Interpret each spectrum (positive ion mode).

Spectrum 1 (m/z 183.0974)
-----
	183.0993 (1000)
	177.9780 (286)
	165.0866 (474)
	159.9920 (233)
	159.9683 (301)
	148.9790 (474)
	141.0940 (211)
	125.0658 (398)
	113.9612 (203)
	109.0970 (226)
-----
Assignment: Tentative composition C6H11N6O+. A better scan would help confirm this. RT 97 s.

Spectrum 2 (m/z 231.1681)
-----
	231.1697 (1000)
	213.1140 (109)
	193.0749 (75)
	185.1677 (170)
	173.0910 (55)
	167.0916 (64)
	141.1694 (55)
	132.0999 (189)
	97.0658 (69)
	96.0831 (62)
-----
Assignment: Tentative composition C11H23N2O3+. A better scan would help confirm this. RT 98 s.

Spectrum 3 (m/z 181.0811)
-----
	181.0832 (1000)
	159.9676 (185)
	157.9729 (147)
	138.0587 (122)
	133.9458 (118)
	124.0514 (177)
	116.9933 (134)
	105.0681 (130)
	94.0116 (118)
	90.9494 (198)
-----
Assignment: Tentative composition C8H14NaO3+. Another ion of the same compound would help confirm this. RT 99 s.

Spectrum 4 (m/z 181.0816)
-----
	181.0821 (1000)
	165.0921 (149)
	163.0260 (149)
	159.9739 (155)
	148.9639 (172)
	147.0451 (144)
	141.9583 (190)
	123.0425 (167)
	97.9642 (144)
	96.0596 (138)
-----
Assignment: Tentative composition C8H14NaO3+. Another ion of the same compound would help confirm this. Some main peaks are unassigned, so the spectrum may be mixed. RT 100 s.

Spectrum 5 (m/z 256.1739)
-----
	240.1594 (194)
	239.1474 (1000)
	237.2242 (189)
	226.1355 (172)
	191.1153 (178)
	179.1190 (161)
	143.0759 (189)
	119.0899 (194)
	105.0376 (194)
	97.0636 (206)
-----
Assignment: Formula candidates: C14H26NOS+ (score 0.48, explains 33%). Losses from the precursor: NH3 to 239.1474. RT 103 s.

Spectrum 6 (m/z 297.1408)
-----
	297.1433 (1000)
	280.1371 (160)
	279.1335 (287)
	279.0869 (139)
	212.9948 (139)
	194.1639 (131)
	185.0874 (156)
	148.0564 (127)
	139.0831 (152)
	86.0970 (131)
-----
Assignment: Tentative composition C12H22N2NaO5+. A better scan would help confirm this. RT 108 s.

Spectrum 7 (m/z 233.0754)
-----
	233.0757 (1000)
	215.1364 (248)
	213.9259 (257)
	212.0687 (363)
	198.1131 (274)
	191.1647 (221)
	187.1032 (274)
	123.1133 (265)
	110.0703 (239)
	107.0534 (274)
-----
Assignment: Tentative composition C11H14NaO4+. Another ion of the same compound would help confirm this. Some main peaks are unassigned, so the spectrum may be mixed. RT 109 s.

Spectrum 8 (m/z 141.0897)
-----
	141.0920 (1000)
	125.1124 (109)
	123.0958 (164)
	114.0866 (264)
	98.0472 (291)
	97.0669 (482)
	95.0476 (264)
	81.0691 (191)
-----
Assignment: Ion formula C8H13O2+; adduct and structure open. A better scan would help confirm this. RT 112 s.

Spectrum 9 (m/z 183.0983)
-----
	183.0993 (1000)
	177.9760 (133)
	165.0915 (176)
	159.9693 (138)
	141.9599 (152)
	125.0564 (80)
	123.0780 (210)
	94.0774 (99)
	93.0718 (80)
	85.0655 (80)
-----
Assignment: Tentative composition C6H11N6O+. A better scan would help confirm this. RT 112 s.

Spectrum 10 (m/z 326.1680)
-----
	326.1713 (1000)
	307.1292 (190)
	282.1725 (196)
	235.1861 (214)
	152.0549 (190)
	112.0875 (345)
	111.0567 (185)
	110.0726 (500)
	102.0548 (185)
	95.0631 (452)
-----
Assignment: Fragments with one fitting formula: 111.0567 C5H7N2O+, 102.0548 C4H8NO2+. RT 113 s.

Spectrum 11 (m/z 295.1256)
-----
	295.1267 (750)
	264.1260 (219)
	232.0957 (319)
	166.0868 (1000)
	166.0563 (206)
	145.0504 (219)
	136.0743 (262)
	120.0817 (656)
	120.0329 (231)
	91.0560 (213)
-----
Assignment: Tentatively Glutamylphenylalanine, NC(CCC(=O)NC(Cc1ccccc1)C(=O)O)C(=O)O (C14H18N2O5, [M+H]+). A better scan would help confirm this. RT 113 s.
Possible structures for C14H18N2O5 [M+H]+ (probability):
- Glutamylphenylalanine, NC(CCC(=O)NC(Cc1ccccc1)C(=O)O)C(=O)O (0.58)
- CC(=O)NC(CO)C(=O)NC(Cc1ccccc1)C(=O)O (0.06)
- not listed (0.36)
Peaks:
- 91.0560 C7H7+
- 120.0817 C8H10N+
- 136.0743 C8H10NO+
- 145.0504 C6H9O4+
- 166.0868 C9H12NO2+
- 232.0957 C13H14NO3+ loss of CH5NO2
- 295.1267 precursor

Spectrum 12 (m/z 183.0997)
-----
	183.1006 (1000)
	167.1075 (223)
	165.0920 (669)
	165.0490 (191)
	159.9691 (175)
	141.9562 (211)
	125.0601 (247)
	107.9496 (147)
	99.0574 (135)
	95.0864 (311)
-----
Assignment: No annotation. RT 114 s.

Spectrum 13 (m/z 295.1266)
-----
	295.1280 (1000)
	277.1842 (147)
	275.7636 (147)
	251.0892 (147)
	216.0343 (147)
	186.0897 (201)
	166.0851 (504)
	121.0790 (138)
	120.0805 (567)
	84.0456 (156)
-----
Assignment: Tentatively Glutamylphenylalanine, NC(CCC(=O)NC(Cc1ccccc1)C(=O)O)C(=O)O (C14H18N2O5, [M+H]+). RT 114 s.
Possible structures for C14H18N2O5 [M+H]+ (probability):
- Glutamylphenylalanine, NC(CCC(=O)NC(Cc1ccccc1)C(=O)O)C(=O)O (0.61)
- not listed (0.39)
Peaks:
- 84.0456 C4H6NO+
- 120.0805 C8H10N+
- 166.0851 C9H12NO2+
- 186.0897 C12H12NO+
- 251.0892 C13H15O5+ loss of CH4N2
- 295.1280 precursor

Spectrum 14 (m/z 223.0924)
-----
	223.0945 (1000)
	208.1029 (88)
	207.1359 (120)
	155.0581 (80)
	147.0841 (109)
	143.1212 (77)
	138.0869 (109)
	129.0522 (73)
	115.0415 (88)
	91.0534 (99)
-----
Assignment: Tentative composition C10H16NaO4+. A better scan would help confirm this. RT 114 s.

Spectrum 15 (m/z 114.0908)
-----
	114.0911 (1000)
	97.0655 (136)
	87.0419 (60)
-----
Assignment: Tentative composition C6H12NO+. RT 117 s.
Peaks:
- 97.0655 C6H9O+ loss of NH3
- 114.0911 precursor

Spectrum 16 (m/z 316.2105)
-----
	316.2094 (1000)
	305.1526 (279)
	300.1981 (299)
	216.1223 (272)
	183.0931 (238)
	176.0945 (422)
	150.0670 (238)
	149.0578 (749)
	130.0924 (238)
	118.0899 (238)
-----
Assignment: Tentative composition C16H30NO5+. Some main peaks are unassigned, so the spectrum may be mixed. RT 117 s.

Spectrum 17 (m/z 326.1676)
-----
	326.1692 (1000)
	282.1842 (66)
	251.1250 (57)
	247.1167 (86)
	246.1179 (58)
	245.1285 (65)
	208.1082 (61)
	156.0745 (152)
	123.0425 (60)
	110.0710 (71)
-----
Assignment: Tentative composition C15H24N3O5+. A better scan would help confirm this. RT 118 s.
Peaks:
- 110.0710 C5H8N3+
- 208.1082 C10H14N3O2+
- 245.1285 C14H17N2O2+ loss of CH7NO3
- 251.1250 C14H19O4+ loss of CH5N3O
- 282.1842 C14H24N3O3+ loss of CO2
- 326.1692 precursor

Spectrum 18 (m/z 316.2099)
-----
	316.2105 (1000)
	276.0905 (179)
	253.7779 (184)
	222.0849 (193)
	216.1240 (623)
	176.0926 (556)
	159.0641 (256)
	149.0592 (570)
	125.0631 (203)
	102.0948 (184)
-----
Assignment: Tentative composition C16H30NO5+. RT 119 s.

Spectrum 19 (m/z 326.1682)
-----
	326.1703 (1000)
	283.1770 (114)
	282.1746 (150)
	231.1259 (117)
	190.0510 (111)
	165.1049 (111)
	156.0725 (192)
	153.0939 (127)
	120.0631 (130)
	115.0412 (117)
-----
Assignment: Tentative composition C15H24N3O5+. A better scan would help confirm this. RT 120 s.

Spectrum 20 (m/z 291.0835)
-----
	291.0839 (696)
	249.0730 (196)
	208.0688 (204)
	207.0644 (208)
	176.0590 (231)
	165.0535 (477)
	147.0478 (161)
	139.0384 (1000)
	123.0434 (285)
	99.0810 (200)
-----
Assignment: Tentative composition C15H15O6+. RT 120 s.
Possible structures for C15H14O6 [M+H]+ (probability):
- epicatechin, Oc1cc(O)c2c(c1)OC(c1ccc(O)c(O)c1)C(O)C2 (0.25)
- 3`,4,4`,5,7-Pentahydroxyflavan, Oc1cc(O)c2c(c1)OC(c1ccc(O)c(O)c1)CC2O (0.04)
- not listed (0.71)
Peaks:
- 123.0434 C7H7O2+
- 139.0384 C7H7O3+
- 165.0535 C9H9O3+
- 207.0644 C11H11O4+ loss of C4H4O2
- 249.0730 C13H13O5+ loss of C2H2O
- 291.0839 precursor

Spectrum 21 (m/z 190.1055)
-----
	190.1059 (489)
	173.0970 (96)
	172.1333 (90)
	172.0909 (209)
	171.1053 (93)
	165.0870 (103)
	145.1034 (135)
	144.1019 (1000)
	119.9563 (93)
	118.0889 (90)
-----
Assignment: Ion formula C8H16NO4+; adduct and structure open. A better scan would help confirm this. RT 121 s.
Peaks:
- 144.1019 C7H14NO2+ loss of CH2O2
- 190.1059 precursor

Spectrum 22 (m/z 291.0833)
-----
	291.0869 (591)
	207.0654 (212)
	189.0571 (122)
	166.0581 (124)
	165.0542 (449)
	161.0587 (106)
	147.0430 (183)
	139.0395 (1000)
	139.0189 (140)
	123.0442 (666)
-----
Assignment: Likely epicatechin, Oc1cc(O)c2c(c1)OC(c1ccc(O)c(O)c1)C(O)C2 (C15H14O6, [M+H]+). RT 122 s.
Possible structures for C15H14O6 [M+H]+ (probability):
- epicatechin, Oc1cc(O)c2c(c1)OC(c1ccc(O)c(O)c1)C(O)C2 (0.79)
- not listed (0.21)
Peaks:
- 123.0442 C7H7O2+
- 139.0395 C7H7O3+
- 147.0430 C9H7O2+
- 161.0587 C10H9O2+
- 165.0542 C9H9O3+
- 207.0654 C11H11O4+ loss of C4H4O2
- 291.0869 precursor

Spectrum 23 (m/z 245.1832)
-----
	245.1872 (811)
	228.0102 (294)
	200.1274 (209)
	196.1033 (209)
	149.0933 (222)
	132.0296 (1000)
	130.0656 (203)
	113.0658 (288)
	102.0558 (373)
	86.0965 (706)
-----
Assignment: Tentative composition C12H25N2O3+. A better scan would help confirm this. Some main peaks are unassigned, so the spectrum may be mixed. RT 124 s.

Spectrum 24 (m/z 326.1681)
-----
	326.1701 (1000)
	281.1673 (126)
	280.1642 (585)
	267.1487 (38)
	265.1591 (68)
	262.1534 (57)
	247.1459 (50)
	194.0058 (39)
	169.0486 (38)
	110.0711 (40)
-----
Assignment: Tentative composition C15H24N3O5+. A better scan would help confirm this. RT 125 s.
Possible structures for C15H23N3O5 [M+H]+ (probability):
- O=C(O)CCCCCCCC(=O)NC(Cc1cnc[nH]1)C(=O)O (in silico) (0.13)
- not listed (0.87)
Peaks:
- 110.0711 C5H8N3+
- 169.0486 C8H9O4+
- 247.1459 C14H19N2O2+ loss of CH5NO3
- 262.1534 C14H20N3O2+ loss of CH2O2 + H2O
- 280.1642 C14H22N3O3+ loss of CH2O2
- 326.1701 precursor

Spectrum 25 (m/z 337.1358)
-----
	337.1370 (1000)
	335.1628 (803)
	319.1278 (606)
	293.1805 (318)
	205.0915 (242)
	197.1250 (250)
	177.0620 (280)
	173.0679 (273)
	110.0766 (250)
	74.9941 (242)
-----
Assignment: Losses from the precursor: H2O to 319.1278, C5H8O4 to 205.0915. RT 126 s.

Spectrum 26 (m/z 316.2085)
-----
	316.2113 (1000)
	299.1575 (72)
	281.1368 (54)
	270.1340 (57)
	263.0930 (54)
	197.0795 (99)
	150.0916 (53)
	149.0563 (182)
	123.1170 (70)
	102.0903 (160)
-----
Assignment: Unknown. RT 131 s.

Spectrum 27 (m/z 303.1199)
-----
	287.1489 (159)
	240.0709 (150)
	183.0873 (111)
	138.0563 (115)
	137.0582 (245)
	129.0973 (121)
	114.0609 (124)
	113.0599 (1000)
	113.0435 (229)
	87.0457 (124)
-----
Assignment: Tentative composition C17H19O5+. A better scan would help confirm this. RT 133 s.
Peaks:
- 87.0457 C4H7O2+
- 113.0599 C6H9O2+
- 137.0582 C8H9O2+

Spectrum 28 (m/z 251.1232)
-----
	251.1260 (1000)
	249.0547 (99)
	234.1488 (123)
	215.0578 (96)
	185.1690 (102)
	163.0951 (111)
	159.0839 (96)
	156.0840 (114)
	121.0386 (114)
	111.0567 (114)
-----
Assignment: Tentative composition C12H20NaO4+. A better scan would help confirm this. RT 135 s.

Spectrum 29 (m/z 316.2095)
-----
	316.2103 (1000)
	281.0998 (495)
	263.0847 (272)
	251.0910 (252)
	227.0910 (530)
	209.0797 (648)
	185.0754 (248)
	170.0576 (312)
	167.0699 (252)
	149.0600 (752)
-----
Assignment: Tentative composition C16H30NO5+. A better scan would help confirm this. Some main peaks are unassigned, so the spectrum may be mixed. RT 135 s.

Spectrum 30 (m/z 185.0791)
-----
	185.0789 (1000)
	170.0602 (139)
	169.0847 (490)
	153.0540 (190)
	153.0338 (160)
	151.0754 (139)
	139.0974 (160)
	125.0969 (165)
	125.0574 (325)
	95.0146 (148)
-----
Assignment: Ion formula C9H13O4+; adduct and structure open. A better scan would help confirm this. RT 136 s.

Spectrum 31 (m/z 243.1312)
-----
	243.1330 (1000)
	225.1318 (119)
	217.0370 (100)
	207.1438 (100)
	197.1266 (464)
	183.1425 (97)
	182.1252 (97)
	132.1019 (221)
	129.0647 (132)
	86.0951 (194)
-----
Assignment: Ion C11H19N2O4+, likely [M+H]+ of C11H18N2O4; structure open. A better scan would help confirm this. RT 137 s.
Possible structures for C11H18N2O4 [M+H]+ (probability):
- Pyroglutamylleucine, CC(C)CC(NC(=O)C1CCC(=O)N1)C(=O)O (0.31)
- PyroglutamylIsoleucine, CCC(C)C(NC(=O)C1CCC(=O)N1)C(=O)O (0.13)
- not listed (0.56)
Peaks:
- 86.0951 C5H12N+
- 129.0647 C5H9N2O2+
- 132.1019 C6H14NO2+
- 197.1266 C10H17N2O2+ loss of CH2O2
- 243.1330 precursor

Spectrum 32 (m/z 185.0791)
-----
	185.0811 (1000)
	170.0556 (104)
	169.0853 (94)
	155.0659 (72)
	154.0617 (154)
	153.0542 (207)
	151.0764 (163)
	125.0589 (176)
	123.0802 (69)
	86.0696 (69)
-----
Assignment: Ion formula C9H13O4+; adduct and structure open. A better scan would help confirm this. RT 137 s.

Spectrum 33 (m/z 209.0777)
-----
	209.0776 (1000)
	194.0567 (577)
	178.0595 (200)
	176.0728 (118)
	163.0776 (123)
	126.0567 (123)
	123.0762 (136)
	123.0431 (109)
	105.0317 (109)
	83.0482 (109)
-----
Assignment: Losses from the precursor: C3H2O3 to 123.0762. RT 137 s.

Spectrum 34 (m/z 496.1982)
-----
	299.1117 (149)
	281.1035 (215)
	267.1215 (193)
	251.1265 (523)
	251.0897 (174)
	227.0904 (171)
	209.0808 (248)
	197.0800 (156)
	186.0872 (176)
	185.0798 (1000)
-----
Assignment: Tentative composition C20H34NO13+. RT 138 s.
Possible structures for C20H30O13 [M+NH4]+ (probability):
- COc1cc(OC2OC(COC3OCC(O)C(O)C3O)C(O)C(O)C2O)cc(OC)c1OC (0.14)
- Kelampayoside A, COc1cc(OC2OC(COC3OCC(O)(CO)C3O)C(O)C(O)C2O)cc(OC)c1OC (0.09)
- not listed (0.77)
Peaks:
- 185.0798 C9H13O4+
- 197.0800 C10H13O4+
- 209.0808 C11H13O4+
- 227.0904 C11H15O5+
- 251.0897 C13H15O5+
- 251.1265 C14H19O4+
- 267.1215 C14H19O5+
- 299.1117 C14H19O7+

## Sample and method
Organism: Homo sapiens
MS platform: maXis
Study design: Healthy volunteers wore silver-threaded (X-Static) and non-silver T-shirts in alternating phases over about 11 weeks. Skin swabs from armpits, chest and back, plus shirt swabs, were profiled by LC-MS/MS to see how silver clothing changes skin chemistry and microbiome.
Sample metadata: clinical group: healthy; material: skin swab, upper back; time: Week 3; method: reverse phase C18, positive ESI, Maxis Impact II
Dataset: Lululemon clothes study
Keywords: clothes, beauty
